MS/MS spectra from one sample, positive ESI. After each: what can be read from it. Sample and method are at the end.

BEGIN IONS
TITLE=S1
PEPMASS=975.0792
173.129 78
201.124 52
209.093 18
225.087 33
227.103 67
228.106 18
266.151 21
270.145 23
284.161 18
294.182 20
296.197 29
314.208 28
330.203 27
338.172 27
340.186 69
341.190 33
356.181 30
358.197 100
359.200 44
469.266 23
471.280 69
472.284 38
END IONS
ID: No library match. Formula: undetermined. Small ions: 173.129 C8H17N2O2+. Elutes at 10.3 min.

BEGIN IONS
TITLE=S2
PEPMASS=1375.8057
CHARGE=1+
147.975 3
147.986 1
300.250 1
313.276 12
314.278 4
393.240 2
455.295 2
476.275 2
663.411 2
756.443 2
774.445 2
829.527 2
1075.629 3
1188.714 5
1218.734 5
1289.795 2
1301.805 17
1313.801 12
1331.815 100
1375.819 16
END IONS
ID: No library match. Formula: undetermined. Precursor loses CO2 to 1331.815, C2H2O3 to 1301.805. Elutes at 10.3 min.

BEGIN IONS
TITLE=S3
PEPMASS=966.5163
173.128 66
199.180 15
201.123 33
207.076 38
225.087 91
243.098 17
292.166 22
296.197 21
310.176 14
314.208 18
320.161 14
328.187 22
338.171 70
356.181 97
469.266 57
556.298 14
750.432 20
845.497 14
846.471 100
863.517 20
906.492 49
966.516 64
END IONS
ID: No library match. Formula: undetermined. Precursor loses C2H4O2 to 906.492. Small ions: 173.128 C8H17N2O2+. Elutes at 10.3 min.

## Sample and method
Sample origin: Burkholderia
Instrument: Orbitrap ID-X
This injection: extract: methanol pellet extraction; method: Orbitrap ID-X LC-MS/MS
Study: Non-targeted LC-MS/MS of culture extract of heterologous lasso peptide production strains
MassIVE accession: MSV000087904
